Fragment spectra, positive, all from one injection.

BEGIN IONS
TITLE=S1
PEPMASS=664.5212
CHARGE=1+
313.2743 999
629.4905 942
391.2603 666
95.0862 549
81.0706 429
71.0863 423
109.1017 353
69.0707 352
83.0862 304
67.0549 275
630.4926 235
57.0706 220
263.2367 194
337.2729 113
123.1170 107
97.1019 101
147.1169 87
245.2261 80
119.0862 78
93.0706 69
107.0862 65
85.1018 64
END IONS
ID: Losses from the precursor: H2O + NH3 to 629.4905. Small ions: 123.1170 C9H15+, 119.0862 C9H11+, 109.1017 C8H13+, 107.0862 C8H11+, 97.1019 C7H13+, 95.0862 C7H11+, 93.0706 C7H9+, 85.1018 C6H13+, 83.0862 C6H11+, 81.0706 C6H9+, 71.0863 C5H11+, 69.0707 C5H9+, 67.0549 C5H7+, 57.0706 C4H9+. tR 7.5 min.

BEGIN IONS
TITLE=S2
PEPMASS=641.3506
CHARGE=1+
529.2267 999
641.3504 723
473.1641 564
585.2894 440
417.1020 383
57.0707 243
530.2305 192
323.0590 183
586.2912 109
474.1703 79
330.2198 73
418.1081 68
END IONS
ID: Losses from the precursor: C4H8 to 585.2894. Small ions: 57.0707 C4H9+. tR 7.5 min.

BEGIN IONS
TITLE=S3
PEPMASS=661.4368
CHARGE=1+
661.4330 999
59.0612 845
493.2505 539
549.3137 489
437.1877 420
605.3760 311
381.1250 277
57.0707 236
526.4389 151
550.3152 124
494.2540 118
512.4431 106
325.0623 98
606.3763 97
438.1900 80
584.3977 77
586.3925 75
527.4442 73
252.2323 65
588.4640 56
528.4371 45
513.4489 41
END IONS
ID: Losses from the precursor: C4H8 to 605.3760. Small ions: 59.0612 C2H7N2+, 57.0707 C4H9+. tR 7.9 min.

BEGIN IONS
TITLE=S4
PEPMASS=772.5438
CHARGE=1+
184.0733 999
86.0970 171 C5H12N+
405.2764 123 C21H42O5P+
407.2744 102
95.0860 97 C7H11+
125.0000 96 C2H6O4P+
81.0706 93 C6H9+
737.5101 87 C42H74O8P+ (loss of H2O + NH3)
109.1016 63 C8H13+
67.0550 60 C5H7+
69.0706 57 C5H9+
83.0862 53 C6H11+
406.2799 52
185.0768 50
337.2738 45 C21H37O3+
END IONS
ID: Tentatively the lipid PC 34:3;O (C42H78NO9P, [M+H]+). This scan alone may not settle the call. Estimated probability 0.70. tR 8.1 min.

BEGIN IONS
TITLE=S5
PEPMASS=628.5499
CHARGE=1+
313.2735 999 C19H37O3+
95.0860 460 C7H11+
81.0705 369 C6H9+
71.0862 363 C5H11+
593.5143 333 C37H69O5+ (loss of H2O + NH3)
109.1017 315 C8H13+
575.5038 310 C37H67O4+ (loss of 2 H2O + NH3)
67.0549 266 C5H7+
57.0706 254 C4H9+
69.0706 231 C5H9+
83.0861 197 C6H11+
59.0612 177
355.2837 175 C21H39O4+
337.2741 172 C21H37O3+
85.1019 171 C6H13+
314.2778 137
594.5202 126
97.1020 121 C7H13+
123.1174 119 C9H15+
93.0706 113 C7H9+
121.1016 105 C9H13+
133.1018 105 C10H13+
END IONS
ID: Ion formula probably C37H74NO6+. tR 8.1 min.

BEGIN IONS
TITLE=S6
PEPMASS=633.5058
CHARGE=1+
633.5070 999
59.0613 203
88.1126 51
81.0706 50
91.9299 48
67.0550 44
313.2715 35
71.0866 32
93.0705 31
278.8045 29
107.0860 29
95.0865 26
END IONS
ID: The ion is C37H70NaO6+. This ion alone may not settle the call. tR 8.2 min.

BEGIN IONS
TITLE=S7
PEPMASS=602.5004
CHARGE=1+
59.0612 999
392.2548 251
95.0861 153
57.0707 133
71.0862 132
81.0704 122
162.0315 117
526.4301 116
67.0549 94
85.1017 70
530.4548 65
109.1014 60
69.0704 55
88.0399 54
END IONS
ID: Small ions: 109.1014 C8H13+, 95.0861 C7H11+, 88.0399 C3H6NO2+, 85.1017 C6H13+, 81.0704 C6H9+, 71.0862 C5H11+, 69.0704 C5H9+, 67.0549 C5H7+, 59.0612 C2H7N2+, 57.0707 C4H9+. tR 8.5 min.

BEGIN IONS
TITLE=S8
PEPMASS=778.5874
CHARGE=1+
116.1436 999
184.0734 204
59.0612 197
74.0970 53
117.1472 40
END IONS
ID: Small ions: 116.1436 C7H18N+, 74.0970 C4H12N+, 59.0612 C2H7N2+. tR 9.4 min.

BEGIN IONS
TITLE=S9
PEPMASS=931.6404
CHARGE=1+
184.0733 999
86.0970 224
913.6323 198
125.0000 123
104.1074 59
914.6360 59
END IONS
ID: Losses from the precursor: H2O to 913.6323. Small ions: 104.1074 C5H14NO+, 86.0970 C5H12N+. tR 9.5 min.

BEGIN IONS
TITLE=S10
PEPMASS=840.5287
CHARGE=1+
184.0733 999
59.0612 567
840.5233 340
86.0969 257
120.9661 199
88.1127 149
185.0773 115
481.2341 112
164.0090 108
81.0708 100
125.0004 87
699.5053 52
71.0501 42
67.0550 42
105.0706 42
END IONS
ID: Small ions: 88.1127 C5H14N+, 86.0969 C5H12N+, 81.0708 C6H9+, 59.0612 C2H7N2+. tR 9.8 min.

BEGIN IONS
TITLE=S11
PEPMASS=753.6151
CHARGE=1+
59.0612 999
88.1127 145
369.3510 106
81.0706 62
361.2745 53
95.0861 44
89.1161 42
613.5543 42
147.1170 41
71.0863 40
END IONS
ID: Small ions: 88.1127 C5H14N+, 81.0706 C6H9+, 59.0612 C2H7N2+. tR 9.9 min.

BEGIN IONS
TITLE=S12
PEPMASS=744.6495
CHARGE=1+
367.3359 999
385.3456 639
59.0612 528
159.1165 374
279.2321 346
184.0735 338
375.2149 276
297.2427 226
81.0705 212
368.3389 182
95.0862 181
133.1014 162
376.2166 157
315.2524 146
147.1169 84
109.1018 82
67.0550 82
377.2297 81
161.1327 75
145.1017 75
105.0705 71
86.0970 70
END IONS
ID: Small ions: 161.1327 C12H17+, 145.1017 C11H13+, 133.1014 C10H13+, 109.1018 C8H13+, 105.0705 C8H9+, 95.0862 C7H11+, 86.0970 C5H12N+, 81.0705 C6H9+, 67.0550 C5H7+, 59.0612 C2H7N2+. tR 10.3 min.

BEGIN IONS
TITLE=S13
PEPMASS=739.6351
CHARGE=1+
59.0612 999 C2H7N2+
369.3515 248
370.3545 101
147.1169 98 C11H15+
161.1326 93 C12H17+
81.0705 83 C6H9+
95.0860 82 C7H11+
109.1016 60 C8H13+
135.1169 56 C10H15+
264.2688 41 C18H34N+
END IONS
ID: Ion formula probably C47H83N2O4+. This ion alone may not settle the call. Estimated probability 0.75. tR 10.6 min.

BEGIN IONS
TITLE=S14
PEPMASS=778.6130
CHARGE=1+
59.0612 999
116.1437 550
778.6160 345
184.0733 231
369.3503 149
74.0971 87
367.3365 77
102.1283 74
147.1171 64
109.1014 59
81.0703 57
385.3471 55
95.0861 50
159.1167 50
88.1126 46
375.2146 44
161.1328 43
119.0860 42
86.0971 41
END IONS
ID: The ion is C44H85NNaO8+. This ion alone may not settle the call. tR 10.6 min.

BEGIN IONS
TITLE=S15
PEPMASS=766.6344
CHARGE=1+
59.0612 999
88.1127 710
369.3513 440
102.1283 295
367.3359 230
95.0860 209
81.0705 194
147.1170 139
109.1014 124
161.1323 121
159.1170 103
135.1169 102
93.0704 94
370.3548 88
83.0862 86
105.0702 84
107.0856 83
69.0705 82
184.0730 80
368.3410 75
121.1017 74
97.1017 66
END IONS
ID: Small ions: 147.1170 C11H15+, 121.1017 C9H13+, 109.1014 C8H13+, 107.0856 C8H11+, 105.0702 C8H9+, 102.1283 C6H16N+, 97.1017 C7H13+, 95.0860 C7H11+, 93.0704 C7H9+, 88.1127 C5H14N+, 83.0862 C6H11+, 81.0705 C6H9+, 69.0705 C5H9+, 59.0612 C2H7N2+. tR 10.6 min.

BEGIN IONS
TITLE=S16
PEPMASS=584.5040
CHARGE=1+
369.3515 999 C27H45+
147.1169 220 C11H15+
161.1324 184 C12H17+
370.3553 164
109.1015 160 C8H13+
95.0860 146 C7H11+
81.0705 138 C6H9+
135.1169 114 C10H15+
175.1481 87 C13H19+
149.1326 82 C11H17+
88.1127 74
121.1013 70 C9H13+
69.0706 69 C5H9+
71.0863 68 C5H11+
83.0862 63 C6H11+
123.1172 62 C9H15+
107.0859 55 C8H11+
215.1794 51 C16H23+
133.1012 49 C10H13+
119.0857 49 C9H11+
243.2110 47 C18H27+
93.0703 47 C7H9+
END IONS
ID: Ion formula probably C38H66NO3+. Estimated probability 0.59. tR 10.8 min.
Possible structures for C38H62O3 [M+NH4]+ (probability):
- CC(C)=CCCC(C)=CCOC(=O)OC1CCC2(C)C(=CCC3C2CCC2(C)C(C(C)CCCC(C)C)CCC32)C1 0.10
- none of these 0.90

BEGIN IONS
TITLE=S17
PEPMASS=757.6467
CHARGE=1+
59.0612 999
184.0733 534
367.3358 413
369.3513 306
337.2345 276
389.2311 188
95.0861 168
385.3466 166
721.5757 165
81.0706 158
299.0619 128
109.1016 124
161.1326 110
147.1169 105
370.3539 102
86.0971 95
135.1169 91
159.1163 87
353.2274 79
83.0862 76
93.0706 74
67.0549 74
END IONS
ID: Small ions: 147.1169 C11H15+, 135.1169 C10H15+, 109.1016 C8H13+, 95.0861 C7H11+, 93.0706 C7H9+, 86.0971 C5H12N+, 83.0862 C6H11+, 81.0706 C6H9+, 67.0549 C5H7+, 59.0612 C2H7N2+. tR 10.8 min.

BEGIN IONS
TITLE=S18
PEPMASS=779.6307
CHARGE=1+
59.0612 999 C2H7N2+
369.3523 153 C27H45+
116.1437 141 C7H18N+
102.1281 71 C6H16N+
74.0972 60 C4H12N+
88.1126 59 C5H14N+
367.3356 59
81.0706 48 C6H9+
95.0861 46 C7H11+
109.1013 41 C8H13+
END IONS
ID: Ion formula probably C49H83N2O5+. This ion alone may not settle the call. Estimated probability 0.72. tR 10.8 min.

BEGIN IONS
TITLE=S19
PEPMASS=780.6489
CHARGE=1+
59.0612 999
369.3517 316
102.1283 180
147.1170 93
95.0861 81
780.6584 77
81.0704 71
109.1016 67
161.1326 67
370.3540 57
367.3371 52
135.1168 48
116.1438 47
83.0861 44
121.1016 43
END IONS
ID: Small ions: 147.1170 C11H15+, 109.1016 C8H13+, 102.1283 C6H16N+, 95.0861 C7H11+, 81.0704 C6H9+, 59.0612 C2H7N2+. tR 10.8 min.

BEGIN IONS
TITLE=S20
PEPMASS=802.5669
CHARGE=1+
88.1127 999 C5H14N+
184.0733 710
59.0612 219
367.3362 180
86.0970 143 C5H12N+
403.3123 131
89.1158 125
399.3623 119
109.1015 109 C8H13+
405.3098 101
81.0705 91 C6H9+
95.0862 90 C7H11+
173.1180 82 C9H17O3+
404.3161 79
368.3388 70
295.2267 68
67.0550 66 C5H7+
277.2160 65
159.1167 61 C12H15+
83.0864 58 C6H11+
125.0001 57
71.0864 54 C5H11+
END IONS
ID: Tentatively the lipid PE O-40:5 (C45H82NO7P, [M+Na]+). This ion alone may not settle the call. Estimated probability 0.61. tR 10.9 min.

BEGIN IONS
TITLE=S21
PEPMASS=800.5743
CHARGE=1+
184.0734 999
88.1127 579 C5H14N+
59.0612 455
403.3125 270
367.3358 239
399.3620 222
86.0970 170 C5H12N+
81.0705 129 C6H9+
159.1169 127 C12H15+
95.0861 121 C7H11+
109.1016 113 C8H13+
173.1171 108 C9H17O3+
124.9998 93
295.2266 92
277.2160 82
83.0861 74 C6H11+
133.1014 70 C10H13+
368.3398 69
67.0550 68 C5H7+
105.0704 65 C8H9+
147.1169 63 C11H15+
93.0704 63 C7H9+
END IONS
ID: Ion formula probably C42H84NNaO9P+. This ion alone may not settle the call. Estimated probability 0.51. tR 11.0 min.

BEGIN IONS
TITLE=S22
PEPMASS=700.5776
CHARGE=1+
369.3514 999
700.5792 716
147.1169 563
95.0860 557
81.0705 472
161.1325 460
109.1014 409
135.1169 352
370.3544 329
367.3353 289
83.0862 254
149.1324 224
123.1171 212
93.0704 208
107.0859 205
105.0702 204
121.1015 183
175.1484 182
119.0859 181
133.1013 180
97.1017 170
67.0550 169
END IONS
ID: Small ions: 135.1169 C10H15+, 133.1013 C10H13+, 123.1171 C9H15+, 121.1015 C9H13+, 119.0859 C9H11+, 109.1014 C8H13+, 107.0859 C8H11+, 105.0702 C8H9+, 97.1017 C7H13+, 95.0860 C7H11+, 93.0704 C7H9+, 83.0862 C6H11+, 81.0705 C6H9+, 67.0550 C5H7+. tR 11.1 min.

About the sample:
Organism: Homo sapiens
Extract: chloroform/methanol (2:1)
Material: plasma
Data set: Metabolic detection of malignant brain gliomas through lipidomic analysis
